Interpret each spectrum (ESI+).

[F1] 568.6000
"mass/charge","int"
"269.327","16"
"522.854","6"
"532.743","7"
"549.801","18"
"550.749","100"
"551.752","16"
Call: Reads as inorganic or metal-containing ion. Confidence 0.65. Eluted at 61.3 min.

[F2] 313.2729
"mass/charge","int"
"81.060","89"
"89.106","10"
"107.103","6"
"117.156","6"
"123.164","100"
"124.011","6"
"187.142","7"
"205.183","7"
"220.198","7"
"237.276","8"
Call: Composition C19H37O3+; not identified further. A better scan would help confirm this. Eluted at 61.6 min.

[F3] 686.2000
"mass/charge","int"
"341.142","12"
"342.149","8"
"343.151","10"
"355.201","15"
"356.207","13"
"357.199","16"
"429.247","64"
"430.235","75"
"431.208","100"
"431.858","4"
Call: Reads as siloxane background ion. A better scan would help confirm this. Confidence 0.93. Eluted at 61.6 min.

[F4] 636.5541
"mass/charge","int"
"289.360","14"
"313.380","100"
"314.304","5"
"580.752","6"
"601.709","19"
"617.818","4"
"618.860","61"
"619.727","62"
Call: Tentative composition C39H74NO5+. A better scan would help confirm this. Some main peaks are unassigned, so the spectrum may be mixed. Eluted at 61.6 min.

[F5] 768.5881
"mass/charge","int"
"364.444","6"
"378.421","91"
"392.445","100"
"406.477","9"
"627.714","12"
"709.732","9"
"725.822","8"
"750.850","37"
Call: Tentative composition C44H83NO7P+. Some main peaks are unassigned, so the spectrum may be mixed. Eluted at 61.5 min.

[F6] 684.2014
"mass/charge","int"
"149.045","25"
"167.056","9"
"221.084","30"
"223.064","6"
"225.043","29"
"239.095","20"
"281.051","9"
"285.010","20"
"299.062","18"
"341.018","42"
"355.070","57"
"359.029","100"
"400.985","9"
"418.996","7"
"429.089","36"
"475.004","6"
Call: Reads as siloxane background ion. Confidence 0.95. Eluted at 61.6 min.

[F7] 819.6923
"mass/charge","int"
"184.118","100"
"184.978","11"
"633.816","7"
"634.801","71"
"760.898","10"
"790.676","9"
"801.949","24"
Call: Tentative composition C46H96N2O7P+. A better scan would help confirm this. Some main peaks are unassigned, so the spectrum may be mixed. Eluted at 61.7 min.

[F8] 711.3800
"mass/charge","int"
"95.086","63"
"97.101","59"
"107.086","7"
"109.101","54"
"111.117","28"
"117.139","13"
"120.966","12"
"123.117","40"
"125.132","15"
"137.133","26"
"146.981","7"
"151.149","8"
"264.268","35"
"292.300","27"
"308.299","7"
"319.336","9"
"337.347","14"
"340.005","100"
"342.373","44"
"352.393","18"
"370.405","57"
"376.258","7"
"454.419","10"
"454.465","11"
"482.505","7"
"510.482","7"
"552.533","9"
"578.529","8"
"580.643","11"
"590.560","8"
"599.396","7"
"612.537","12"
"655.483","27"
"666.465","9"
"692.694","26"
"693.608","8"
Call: Small ions: 151.149 C11H19+, 137.133 C10H17+, 125.132 C9H17+, 123.117 C9H15+, 117.139 C6H17N2+, 111.117 C8H15+, 109.101 C8H13+, 107.086 C8H11+, 97.101 C7H13+, 95.086 C7H11+. No formula scored well. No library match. Eluted at 61.5 min.

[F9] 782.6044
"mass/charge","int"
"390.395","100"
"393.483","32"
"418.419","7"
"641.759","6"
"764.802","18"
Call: Tentative composition C45H85NO7P+. Some main peaks are unassigned, so the spectrum may be mixed. Eluted at 61.7 min.

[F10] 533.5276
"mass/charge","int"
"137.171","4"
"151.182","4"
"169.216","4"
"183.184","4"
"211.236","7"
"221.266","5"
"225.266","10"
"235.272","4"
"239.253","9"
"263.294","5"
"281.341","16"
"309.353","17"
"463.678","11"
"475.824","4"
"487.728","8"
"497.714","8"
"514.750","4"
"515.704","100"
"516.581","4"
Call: Composition C36H69O2+; not identified further. A better scan would help confirm this. Some main peaks are unassigned, so the spectrum may be mixed. Eluted at 61.7 min.

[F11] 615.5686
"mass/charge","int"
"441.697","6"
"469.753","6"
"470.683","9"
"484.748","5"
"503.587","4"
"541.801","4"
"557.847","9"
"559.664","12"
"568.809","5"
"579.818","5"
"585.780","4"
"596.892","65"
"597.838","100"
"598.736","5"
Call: Reads as inorganic or metal-containing ion. Confidence 0.65. Eluted at 61.7 min.

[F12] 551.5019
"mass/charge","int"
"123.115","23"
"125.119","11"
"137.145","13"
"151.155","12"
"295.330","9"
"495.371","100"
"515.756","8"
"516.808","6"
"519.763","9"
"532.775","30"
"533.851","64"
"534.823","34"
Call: Tentative composition C35H67O4+. A better scan would help confirm this. Eluted at 61.6 min.

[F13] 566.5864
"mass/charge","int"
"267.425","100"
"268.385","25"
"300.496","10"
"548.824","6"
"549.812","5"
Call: Composition C37H76NO2+; not identified further. A better scan would help confirm this. Eluted at 61.3 min.

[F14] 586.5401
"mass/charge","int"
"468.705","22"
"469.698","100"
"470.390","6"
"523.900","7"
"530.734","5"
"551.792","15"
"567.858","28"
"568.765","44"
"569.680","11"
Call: Tentative composition C35H72NO5+. A better scan would help confirm this. Some main peaks are unassigned, so the spectrum may be mixed. Eluted at 61.6 min.

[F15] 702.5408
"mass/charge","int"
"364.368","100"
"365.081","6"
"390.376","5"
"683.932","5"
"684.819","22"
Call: Composition C39H77NO7P+; not identified further. Likely class: Glycerophospholipids. A better scan would help confirm this. Confidence 0.97. Eluted at 61.6 min.

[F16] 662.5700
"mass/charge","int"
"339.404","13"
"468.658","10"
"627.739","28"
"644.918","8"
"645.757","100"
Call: Composition C41H76NO5+; not identified further. A better scan would help confirm this. Some main peaks are unassigned, so the spectrum may be mixed. Eluted at 61.3 min.

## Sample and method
Organism or sample type: Homo sapiens
Instrument: LTQ Orbitrap Velos
Sample: time: 24 h; material: primary human airway epithelial cells; treatment: icMERS-CoV infection; method: lipidomics LC-MS/MS positive mode, HSS T3 column, LTQ Orbitrap Velos
Study: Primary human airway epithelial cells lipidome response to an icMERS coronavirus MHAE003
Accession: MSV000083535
